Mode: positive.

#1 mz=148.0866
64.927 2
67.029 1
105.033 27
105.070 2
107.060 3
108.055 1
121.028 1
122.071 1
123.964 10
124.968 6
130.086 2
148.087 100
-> Composition C8H10N3+; not identified further. This scan alone may not settle the call. tR 554 s.

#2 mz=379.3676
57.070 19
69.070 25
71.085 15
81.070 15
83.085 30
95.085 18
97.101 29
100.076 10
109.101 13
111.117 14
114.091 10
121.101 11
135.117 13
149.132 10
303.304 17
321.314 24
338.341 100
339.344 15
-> Tentative composition C24H47N2O+. Another ion of the same compound would help confirm this. tR 555 s.
Peak assignments: 57.070 C4H9+ | 69.070 C5H9+ | 71.085 C5H11+ | 81.070 C6H9+ | 83.085 C6H11+ | 95.085 C7H11+ | 97.101 C7H13+ | 100.076 C5H10NO+ | 109.101 C8H13+ | 111.117 C8H15+ | 114.091 C6H12NO+ | 121.101 C9H13+ | 135.117 C10H15+ | 149.132 C11H17+ | 303.304 C22H39+ | 321.314 C22H41O+ | 338.341 C22H44NO+

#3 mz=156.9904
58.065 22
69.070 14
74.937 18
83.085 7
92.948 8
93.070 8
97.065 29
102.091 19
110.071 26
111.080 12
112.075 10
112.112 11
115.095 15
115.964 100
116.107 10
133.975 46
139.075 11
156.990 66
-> Reads as inorganic or metal-containing ion. This scan alone may not settle the call. tR 548 s.

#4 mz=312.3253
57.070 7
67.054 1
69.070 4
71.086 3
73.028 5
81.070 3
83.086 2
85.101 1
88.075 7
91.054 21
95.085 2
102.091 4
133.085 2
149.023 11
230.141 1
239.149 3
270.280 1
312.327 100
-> Composition C20H42NO+; not identified further. tR 549 s.

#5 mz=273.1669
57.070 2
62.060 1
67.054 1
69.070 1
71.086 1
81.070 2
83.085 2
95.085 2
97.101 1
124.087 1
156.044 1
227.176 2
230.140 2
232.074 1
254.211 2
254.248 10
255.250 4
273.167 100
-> Low-mass fragments fit 124.087 C6H10N3+, 97.101 C7H13+, 95.085 C7H11+, 83.085 C6H11+, 81.070 C6H9+, 71.086 C5H11+, 69.070 C5H9+, 67.054 C5H7+, 62.060 C2H8NO+, 57.070 C4H9+. tR 549 s.

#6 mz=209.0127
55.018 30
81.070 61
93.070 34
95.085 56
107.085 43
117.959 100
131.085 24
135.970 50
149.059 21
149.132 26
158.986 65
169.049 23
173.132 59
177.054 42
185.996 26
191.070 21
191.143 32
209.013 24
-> Low-mass fragments fit 55.018 C3H3O+. tR 541 s.

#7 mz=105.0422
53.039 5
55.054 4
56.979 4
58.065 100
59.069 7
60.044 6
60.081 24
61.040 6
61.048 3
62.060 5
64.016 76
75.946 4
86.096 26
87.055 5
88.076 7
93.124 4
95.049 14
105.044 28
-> Low-mass fragments fit 60.044 C2H6NO+, 53.039 C4H5+. tR 549 s.

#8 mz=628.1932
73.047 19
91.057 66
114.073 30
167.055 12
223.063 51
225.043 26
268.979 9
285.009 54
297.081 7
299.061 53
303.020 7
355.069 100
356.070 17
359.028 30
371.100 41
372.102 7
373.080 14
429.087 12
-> Reads as siloxane background ion. tR 542 s.

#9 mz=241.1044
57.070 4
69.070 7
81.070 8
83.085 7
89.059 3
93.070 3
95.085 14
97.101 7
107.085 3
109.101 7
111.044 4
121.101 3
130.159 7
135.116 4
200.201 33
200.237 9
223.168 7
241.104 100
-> Tentative composition C10H18NaO5+. tR 549 s.
Peak assignments: 57.070 C4H9+ | 69.070 C5H9+ | 81.070 C6H9+ | 83.085 C6H11+ | 89.059 C4H9O2+ | 93.070 C7H9+ | 95.085 C7H11+ | 97.101 C7H13+ | 107.085 C8H11+ | 109.101 C8H13+ | 111.044 C6H7O2+ | 121.101 C9H13+ | 241.104 C10H18NaO5+ (precursor)

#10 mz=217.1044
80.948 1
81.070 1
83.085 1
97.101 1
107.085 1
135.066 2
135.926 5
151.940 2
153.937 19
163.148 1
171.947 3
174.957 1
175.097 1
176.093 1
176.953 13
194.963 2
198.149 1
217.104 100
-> Tentative composition C8H18NaO5+. The call may need more than this one scan. tR 544 s.

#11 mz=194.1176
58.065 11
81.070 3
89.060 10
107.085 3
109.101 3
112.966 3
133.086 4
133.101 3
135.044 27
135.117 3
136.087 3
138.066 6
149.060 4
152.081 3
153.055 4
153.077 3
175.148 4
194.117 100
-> Likely formula C11H15NO2 ([M+H]+, ion C11H16NO2+). tR 548 s.
Peak assignments: 58.065 C3H8N+ | 81.070 C6H9+ | 107.085 C8H11+ | 109.101 C8H13+ | 133.101 C10H13+ | 135.044 C8H7O2+ | 135.117 C10H15+ | 149.060 C9H9O2+ | 194.117 C11H16NO2+ (precursor)

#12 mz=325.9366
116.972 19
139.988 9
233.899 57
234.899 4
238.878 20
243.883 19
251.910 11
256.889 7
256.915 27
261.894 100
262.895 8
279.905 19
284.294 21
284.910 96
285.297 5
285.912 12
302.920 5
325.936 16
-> Reads as inorganic or metal-containing ion. tR 546 s.

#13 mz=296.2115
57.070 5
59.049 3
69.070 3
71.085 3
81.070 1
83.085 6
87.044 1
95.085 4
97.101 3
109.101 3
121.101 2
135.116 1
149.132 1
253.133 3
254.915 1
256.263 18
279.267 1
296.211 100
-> Low-mass fragments fit 149.132 C11H17+, 135.116 C10H15+, 121.101 C9H13+, 109.101 C8H13+, 97.101 C7H13+, 95.085 C7H11+, 87.044 C4H7O2+, 83.085 C6H11+, 81.070 C6H9+, 71.085 C5H11+, 69.070 C5H9+, 59.049 C3H7O+, 57.070 C4H9+. tR 552 s.

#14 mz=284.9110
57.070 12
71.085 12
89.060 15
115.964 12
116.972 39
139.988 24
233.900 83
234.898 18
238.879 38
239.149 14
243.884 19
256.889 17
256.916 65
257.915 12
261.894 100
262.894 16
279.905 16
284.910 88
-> Reads as inorganic or metal-containing ion. tR 554 s.

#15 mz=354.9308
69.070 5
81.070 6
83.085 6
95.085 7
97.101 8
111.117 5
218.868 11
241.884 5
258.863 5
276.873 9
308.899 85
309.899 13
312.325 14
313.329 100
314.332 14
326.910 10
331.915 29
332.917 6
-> Reads as inorganic or metal-containing ion. This scan alone may not settle the call. tR 555 s.

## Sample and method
Mass spectrometer: Q Exactive
Run type: blank
Method: C18 positive ESI Q Exactive Plus
Dataset: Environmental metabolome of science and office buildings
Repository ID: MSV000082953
